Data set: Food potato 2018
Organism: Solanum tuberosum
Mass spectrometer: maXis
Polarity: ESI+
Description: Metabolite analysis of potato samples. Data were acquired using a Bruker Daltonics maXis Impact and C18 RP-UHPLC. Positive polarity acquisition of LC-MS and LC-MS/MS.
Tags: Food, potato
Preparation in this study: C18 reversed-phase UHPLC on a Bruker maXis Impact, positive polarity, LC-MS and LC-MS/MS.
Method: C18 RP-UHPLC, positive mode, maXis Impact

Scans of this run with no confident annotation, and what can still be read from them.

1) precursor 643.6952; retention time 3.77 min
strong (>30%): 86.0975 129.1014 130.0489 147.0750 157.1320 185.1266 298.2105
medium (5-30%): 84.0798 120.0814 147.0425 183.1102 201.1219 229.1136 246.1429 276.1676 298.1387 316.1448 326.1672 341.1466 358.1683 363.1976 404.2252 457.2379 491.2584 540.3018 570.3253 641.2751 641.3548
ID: By mass alone: 147.0750 C5H11N2O3+, 120.0814 C8H10N+, 86.0975 C5H12N+, 84.0798 C5H10N+.

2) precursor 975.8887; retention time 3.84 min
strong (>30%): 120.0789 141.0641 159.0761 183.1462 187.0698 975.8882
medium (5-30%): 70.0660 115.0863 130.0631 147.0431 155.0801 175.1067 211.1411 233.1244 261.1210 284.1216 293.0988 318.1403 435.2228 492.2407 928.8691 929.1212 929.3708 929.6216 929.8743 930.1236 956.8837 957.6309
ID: By mass alone: 115.0863 C5H11N2O+, 70.0660 C4H8N+.

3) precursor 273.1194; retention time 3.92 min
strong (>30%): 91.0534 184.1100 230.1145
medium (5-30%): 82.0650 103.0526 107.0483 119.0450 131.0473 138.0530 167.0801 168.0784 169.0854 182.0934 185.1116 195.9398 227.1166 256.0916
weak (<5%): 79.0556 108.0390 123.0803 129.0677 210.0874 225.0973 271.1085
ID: Mass differences fit HNCO to 230.1145. By mass alone: 82.0650 C5H8N+.

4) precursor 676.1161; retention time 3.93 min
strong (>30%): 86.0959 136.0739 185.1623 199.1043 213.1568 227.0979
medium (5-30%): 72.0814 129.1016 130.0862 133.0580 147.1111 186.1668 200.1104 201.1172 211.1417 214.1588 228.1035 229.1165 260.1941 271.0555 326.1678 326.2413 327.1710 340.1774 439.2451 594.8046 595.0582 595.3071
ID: By mass alone: 86.0959 C5H12N+, 72.0814 C4H10N+.

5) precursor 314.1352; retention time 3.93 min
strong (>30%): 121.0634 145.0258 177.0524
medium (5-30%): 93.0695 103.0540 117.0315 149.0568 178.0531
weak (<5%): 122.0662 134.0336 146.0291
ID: Best ion formula, uncertain: C18H20NO4+. A better scan would help confirm this. Some main peaks are unassigned, so the spectrum may be mixed.

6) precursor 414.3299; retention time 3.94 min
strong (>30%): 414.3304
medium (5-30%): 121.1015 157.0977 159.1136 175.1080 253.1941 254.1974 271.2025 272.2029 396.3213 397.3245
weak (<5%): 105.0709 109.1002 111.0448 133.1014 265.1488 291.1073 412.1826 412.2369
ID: Mass differences fit H2O to 396.3213. By mass alone: 133.1014 C10H13+, 121.1015 C9H13+, 111.0448 C6H7O2+, 105.0709 C8H9+. Tentative formulas, best first: C22H44N3O4+ 0.27.

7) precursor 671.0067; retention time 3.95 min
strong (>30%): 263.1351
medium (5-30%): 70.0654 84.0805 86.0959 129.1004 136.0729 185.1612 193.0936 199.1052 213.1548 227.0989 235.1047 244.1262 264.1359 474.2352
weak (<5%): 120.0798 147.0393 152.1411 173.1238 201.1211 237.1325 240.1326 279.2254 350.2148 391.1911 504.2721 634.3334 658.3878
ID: By mass alone: 86.0959 C5H12N+, 84.0805 C5H10N+, 70.0654 C4H8N+.

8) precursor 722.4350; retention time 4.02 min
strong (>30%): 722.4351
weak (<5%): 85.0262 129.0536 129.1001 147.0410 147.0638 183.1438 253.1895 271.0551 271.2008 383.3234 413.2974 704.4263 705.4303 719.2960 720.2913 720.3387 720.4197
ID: Mass differences fit H2O to 704.4263. Tentative formulas, best first: C41H60N3O8+ 0.21.

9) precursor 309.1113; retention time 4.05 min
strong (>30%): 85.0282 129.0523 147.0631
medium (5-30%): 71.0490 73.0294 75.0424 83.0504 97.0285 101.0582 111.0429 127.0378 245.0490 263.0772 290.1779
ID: By mass alone: 85.0282 C4H5O2+, 73.0294 C3H5O2+.

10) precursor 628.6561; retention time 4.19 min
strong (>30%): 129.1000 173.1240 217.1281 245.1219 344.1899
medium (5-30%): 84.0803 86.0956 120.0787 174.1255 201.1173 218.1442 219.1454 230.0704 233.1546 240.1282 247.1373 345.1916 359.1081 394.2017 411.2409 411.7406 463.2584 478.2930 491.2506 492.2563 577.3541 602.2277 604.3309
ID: By mass alone: 86.0956 C5H12N+, 84.0803 C5H10N+.

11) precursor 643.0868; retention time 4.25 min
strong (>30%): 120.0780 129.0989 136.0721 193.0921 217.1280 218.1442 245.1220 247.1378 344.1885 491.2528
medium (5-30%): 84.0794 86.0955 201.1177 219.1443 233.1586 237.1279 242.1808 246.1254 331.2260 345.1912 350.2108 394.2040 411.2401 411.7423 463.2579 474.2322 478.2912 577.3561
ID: By mass alone: 86.0955 C5H12N+, 84.0794 C5H10N+.

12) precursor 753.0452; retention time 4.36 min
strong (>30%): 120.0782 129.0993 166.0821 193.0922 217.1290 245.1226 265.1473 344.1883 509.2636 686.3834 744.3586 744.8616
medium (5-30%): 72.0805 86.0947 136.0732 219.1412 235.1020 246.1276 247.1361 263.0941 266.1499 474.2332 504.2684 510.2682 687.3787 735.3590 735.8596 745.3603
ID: By mass alone: 72.0805 C4H10N+.

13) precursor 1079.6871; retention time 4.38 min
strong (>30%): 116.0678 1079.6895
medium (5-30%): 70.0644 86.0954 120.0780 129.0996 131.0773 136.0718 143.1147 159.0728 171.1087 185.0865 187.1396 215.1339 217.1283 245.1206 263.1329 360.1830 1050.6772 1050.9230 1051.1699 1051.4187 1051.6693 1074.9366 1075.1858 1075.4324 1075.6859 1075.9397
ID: By mass alone: 86.0954 C5H12N+, 70.0644 C4H8N+.

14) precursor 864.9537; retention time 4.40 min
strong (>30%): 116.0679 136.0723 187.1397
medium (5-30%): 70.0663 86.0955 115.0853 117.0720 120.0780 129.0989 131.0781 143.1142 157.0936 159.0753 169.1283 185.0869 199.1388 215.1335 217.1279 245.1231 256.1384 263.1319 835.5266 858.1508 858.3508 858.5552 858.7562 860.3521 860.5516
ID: By mass alone: 115.0853 C5H11N2O+, 86.0955 C5H12N+, 70.0663 C4H8N+.

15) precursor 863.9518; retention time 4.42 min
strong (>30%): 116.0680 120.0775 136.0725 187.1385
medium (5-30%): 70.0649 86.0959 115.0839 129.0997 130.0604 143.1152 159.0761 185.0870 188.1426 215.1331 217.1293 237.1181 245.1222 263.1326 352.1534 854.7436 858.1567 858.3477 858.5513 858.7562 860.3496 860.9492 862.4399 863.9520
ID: By mass alone: 86.0959 C5H12N+, 70.0649 C4H8N+.

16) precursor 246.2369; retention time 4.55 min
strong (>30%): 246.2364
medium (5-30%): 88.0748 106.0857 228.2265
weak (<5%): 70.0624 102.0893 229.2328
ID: Mass differences fit H2O to 228.2265.

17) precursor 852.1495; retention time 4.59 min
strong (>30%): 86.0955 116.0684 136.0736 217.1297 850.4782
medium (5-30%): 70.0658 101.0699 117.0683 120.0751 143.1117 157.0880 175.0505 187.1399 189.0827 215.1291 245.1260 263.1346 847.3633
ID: By mass alone: 101.0699 C4H9N2O+, 86.0955 C5H12N+, 70.0658 C4H8N+.

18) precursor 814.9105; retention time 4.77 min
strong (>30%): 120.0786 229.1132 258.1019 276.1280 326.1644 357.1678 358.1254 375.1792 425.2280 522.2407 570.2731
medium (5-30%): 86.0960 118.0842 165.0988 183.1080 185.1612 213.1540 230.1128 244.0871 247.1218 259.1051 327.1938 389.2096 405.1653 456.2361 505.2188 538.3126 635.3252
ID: By mass alone: 86.0960 C5H12N+.

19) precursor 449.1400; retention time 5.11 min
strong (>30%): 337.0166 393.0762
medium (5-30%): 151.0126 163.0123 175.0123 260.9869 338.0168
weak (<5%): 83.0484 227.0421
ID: Mass differences fit C4H8 to 393.0762. Tentative formulas, best first: C17H25N2O12+ 0.14.
